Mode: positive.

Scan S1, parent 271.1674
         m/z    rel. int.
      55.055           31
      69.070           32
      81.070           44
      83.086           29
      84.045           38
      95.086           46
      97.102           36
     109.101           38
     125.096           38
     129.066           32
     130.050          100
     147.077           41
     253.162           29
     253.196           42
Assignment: Tentative composition C18H23O2+. This scan alone may not settle the call. It comes off at 8.9 min.
Peak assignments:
  m/z 55.055 C4H7+
  m/z 69.070 C5H9+
  m/z 81.070 C6H9+
  m/z 83.086 C6H11+
  m/z 95.086 C7H11+
  m/z 97.102 C7H13+
  m/z 109.101 C8H13+
  m/z 125.096 C8H13O+

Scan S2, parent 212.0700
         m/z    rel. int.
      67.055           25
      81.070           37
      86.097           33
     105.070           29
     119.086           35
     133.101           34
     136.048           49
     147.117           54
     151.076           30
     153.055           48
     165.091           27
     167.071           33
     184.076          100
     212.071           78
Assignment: Mass differences fit CO to 184.076. Low-mass fragments fit 133.101 C10H13+, 119.086 C9H11+, 105.070 C8H9+, 86.097 C5H12N+, 81.070 C6H9+, 67.055 C5H7+. No formula scored well. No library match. It comes off at 8.9 min.

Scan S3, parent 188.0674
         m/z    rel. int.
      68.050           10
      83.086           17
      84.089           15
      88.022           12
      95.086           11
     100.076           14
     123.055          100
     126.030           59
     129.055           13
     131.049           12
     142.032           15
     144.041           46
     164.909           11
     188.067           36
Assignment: Composition C6H10N3O4+; not identified further. It comes off at 8.9 min.

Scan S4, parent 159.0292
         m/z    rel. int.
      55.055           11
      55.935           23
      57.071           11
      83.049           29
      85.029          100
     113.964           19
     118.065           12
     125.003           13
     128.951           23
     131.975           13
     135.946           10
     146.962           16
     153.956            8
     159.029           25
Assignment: Tentative composition C6H7O5+. The call may need more than this one scan. It comes off at 9.0 min.
Peak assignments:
  m/z 85.029 C4H5O2+ loss of C2H2O3
  m/z 159.029 precursor

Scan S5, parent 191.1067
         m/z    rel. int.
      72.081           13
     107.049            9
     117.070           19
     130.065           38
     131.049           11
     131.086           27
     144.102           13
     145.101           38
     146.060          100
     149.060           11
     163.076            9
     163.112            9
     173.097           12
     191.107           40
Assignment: Composition C12H15O2+; not identified further. It comes off at 9.0 min.

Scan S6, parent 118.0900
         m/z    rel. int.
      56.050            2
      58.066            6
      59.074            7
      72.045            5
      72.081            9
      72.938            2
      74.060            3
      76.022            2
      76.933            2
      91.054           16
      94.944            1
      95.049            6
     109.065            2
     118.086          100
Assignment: No formula scored well. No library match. It comes off at 9.0 min.

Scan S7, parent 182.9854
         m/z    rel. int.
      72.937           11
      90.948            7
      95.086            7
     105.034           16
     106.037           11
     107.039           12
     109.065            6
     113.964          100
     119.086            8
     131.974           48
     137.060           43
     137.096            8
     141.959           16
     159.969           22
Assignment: Likely iron adduct ion: FeC5H7N2O2+. This scan alone may not settle the call. It comes off at 9.0 min.

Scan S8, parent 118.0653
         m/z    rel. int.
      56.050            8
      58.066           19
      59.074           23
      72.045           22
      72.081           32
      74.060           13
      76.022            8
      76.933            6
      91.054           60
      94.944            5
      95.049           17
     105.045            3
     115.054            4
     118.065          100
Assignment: Composition C8H8N+; not identified further. It comes off at 8.9 min.

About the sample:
Organism or sample type: Homo sapiens
Mass spectrometer: Q Exactive
Sample: clinical group: healthy; method: C18 positive ESI, Q Exactive; material: urine; extract: methanol
Project: Amerindians UrbanizationGradient
Repository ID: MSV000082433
